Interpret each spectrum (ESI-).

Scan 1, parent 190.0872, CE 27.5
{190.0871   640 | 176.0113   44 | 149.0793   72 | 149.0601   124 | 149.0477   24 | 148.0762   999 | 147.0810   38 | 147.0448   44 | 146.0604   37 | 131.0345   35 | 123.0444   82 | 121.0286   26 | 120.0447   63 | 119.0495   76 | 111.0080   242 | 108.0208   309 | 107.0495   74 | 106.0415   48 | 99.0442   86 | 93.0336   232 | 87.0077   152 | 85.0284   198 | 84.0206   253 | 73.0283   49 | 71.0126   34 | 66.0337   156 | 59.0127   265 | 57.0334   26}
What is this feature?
Ion C11H12NO2-, likely [M-H]- of C11H13NO2; structure open.

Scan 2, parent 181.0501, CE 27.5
{181.0504   999 = C9H9O4- precursor | 166.0266   457 = C8H6O4-• | 163.0399   252 = C9H7O3- (H2O lost) | 153.0559   122 = C8H9O3- (CO lost) | 151.0396   355 = C8H7O3- (CH2O lost) | 151.0031   286 | 145.0288   100 = C9H5O2- (2 H2O lost) | 140.0109   629 = C6H4O4-• | 139.0031   51 | 137.0239   265 = C7H5O3- (C2H4O lost) | 135.0444   244 = C8H7O2- (CH2O2 lost) | 125.0238   108 = C6H5O3- (C3H4O lost) | 124.0478   38 | 124.0160   61 | 123.0445   968 = C7H7O2- (C2H2O2 lost) | 123.0081   74 | 122.0364   77 | 121.0287   230 = C7H5O2- (C2H4O2 lost) | 119.0496   36 | 113.0241   54 = C5H5O3- (C4H4O lost) | 109.0651   84 = C7H9O- (C2O3 lost) | 109.0287   320 = C6H5O2- (C3H4O2 lost) | 107.0495   58 = C7H7O- (C2H2O3 lost) | 101.0234   37 | 93.0336   105 | 81.0336   43 | 71.0126   81 | 59.0127   231}
Which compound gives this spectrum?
Best ion formula, uncertain: C9H9O4-.

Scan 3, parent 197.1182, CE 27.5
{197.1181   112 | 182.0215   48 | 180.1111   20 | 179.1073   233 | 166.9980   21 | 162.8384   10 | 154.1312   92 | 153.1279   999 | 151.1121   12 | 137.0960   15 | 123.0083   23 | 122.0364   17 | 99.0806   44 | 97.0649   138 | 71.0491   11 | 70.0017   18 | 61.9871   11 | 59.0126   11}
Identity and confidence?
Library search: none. Formula: undetermined. Losses from the precursor: H2O to 179.1073, CO2 to 153.1279.

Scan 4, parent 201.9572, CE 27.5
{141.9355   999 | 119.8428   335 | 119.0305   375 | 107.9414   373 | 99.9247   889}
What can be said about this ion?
Reads as inorganic or metal-containing ion.

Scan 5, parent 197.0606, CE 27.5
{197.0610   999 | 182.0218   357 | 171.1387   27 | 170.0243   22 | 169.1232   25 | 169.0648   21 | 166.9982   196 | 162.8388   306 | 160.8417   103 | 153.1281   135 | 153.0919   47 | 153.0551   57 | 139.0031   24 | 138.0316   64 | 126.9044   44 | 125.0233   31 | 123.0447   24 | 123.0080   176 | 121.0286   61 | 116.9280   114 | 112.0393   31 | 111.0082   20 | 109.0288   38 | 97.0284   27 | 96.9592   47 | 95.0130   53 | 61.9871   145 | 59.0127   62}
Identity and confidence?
Best ion formula, uncertain: C13H9O2-. Some main peaks are unassigned, so the spectrum may be mixed.

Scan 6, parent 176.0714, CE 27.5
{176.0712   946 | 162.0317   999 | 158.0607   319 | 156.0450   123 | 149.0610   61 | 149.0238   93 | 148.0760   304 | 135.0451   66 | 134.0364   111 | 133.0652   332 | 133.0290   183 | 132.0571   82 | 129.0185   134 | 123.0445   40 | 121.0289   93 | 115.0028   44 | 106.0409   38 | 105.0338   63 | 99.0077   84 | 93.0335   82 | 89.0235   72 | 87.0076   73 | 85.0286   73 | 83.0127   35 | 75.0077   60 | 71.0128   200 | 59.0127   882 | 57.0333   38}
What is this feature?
Ion C10H10NO2-, likely [M-H]- of C10H11NO2; structure open.

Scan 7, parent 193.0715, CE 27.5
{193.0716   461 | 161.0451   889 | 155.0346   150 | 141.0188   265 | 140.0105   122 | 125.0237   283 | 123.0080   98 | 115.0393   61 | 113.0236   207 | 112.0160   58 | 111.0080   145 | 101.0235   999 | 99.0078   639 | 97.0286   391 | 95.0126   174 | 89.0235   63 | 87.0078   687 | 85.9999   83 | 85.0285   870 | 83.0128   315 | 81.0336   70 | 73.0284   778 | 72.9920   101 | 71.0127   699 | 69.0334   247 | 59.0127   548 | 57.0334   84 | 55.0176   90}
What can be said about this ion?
Best ion formula, uncertain: C7H13O6-. The call may need more than this one scan.

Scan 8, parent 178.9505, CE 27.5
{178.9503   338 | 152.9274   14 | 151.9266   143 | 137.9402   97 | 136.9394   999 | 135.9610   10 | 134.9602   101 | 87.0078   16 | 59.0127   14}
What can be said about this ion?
Reads as inorganic or metal-containing ion.

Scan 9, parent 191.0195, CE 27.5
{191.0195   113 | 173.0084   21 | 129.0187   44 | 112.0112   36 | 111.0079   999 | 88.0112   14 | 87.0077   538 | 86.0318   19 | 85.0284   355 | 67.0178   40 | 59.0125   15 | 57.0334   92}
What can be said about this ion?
Best ion formula, uncertain: C6H7O7-. The call may need more than this one scan.

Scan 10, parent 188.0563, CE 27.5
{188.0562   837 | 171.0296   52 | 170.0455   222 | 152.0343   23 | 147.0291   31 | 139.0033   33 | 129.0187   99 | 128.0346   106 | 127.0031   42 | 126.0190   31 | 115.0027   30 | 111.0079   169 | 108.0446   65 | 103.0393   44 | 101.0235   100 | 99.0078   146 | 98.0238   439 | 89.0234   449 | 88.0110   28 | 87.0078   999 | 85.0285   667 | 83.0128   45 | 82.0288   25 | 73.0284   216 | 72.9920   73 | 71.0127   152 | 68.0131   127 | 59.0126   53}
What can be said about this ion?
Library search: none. Formula: undetermined. Losses from the precursor: H2O to 170.0455, C2H4O2 to 128.0346.

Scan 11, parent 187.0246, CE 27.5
{187.0244   207 = C7H7O6- precursor | 144.0657   14 | 144.0289   24 | 143.0344   126 = C6H7O4- (CO2 lost) | 142.0501   23 | 128.0348   11 | 126.0274   49 | 125.0237   999 = C6H5O3- (CH2O3 lost) | 116.0349   27 | 115.0394   109 = C5H7O3- (C2O3 lost) | 114.0549   16 | 113.0234   12 | 100.0477   12 | 100.0397   14 | 99.0442   462 | 99.0079   21 | 98.0238   32 | 81.0334   34 | 72.9918   13 | 71.0489   18 | 71.0127   24 | 70.0925   51 | 67.0178   12 | 59.0125   18}
What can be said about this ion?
Best ion formula, uncertain: C7H7O6-. The call may need more than this one scan.
Ranked candidates for C7H8O6 [M-H]-: Homoaconitic acid, O=C(O)C=C(CCC(=O)O)C(=O)O (0.25); but-2-ene-1,2,3-tricarboxylic acid, CC(C(=O)O)=C(CC(=O)O)C(=O)O (0.10); 2-methylprop-1-ene-1,1,3-tricarboxylic acid, CC(CC(=O)O)=C(C(=O)O)C(=O)O (0.03); not listed (0.62)

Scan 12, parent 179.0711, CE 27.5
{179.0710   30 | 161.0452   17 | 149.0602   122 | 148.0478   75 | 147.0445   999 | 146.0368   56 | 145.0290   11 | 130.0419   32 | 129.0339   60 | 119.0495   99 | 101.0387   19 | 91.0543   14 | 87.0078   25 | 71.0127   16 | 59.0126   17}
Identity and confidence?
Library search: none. Formula: undetermined. Losses from the precursor: CH2O to 149.0602, CH4O to 147.0445.

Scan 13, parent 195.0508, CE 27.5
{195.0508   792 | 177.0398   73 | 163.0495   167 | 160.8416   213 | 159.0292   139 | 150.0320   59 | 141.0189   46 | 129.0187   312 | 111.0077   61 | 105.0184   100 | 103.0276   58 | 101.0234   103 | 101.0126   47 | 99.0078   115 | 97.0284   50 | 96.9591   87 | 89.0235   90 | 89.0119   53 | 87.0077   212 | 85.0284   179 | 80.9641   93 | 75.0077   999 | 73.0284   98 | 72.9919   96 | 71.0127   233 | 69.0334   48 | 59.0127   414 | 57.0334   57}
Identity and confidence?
Best ion formula, uncertain: C6H11O7-. The call may need more than this one scan.

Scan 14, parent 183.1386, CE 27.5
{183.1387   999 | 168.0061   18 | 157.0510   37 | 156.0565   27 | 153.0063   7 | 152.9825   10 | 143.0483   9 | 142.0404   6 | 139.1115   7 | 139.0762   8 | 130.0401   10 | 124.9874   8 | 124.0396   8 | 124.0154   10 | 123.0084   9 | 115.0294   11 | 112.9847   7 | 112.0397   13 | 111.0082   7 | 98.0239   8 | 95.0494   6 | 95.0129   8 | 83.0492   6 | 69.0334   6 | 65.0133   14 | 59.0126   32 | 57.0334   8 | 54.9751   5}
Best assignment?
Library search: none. Formula: undetermined.

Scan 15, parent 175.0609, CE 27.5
{175.0608   528 = C7H11O5- precursor | 157.0501   84 = C7H9O4- (H2O lost) | 131.0707   85 = C6H11O3- (CO2 lost) | 129.0550   12 | 116.0426   44 | 115.0393   999 = C5H7O3- (C2H4O2 lost) | 115.0029   18 | 114.0635   17 | 113.0600   372 | 87.0443   15 | 87.0077   36 | 86.0684   16 | 85.0648   419 | 85.0284   12 | 72.9921   10 | 71.0128   26 | 59.0127   57 | 57.0334   12}
Which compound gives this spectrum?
Best ion formula, uncertain: C7H11O5-. The call may need more than this one scan.

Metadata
Species named by the depositors: Lespedeza thunbergii subsp. Formosa
Instrument: Q Exactive
Dataset: Reference metabolome of Lespedeza thunbergii subsp. Formosa, several tissues, redundant spectra removed
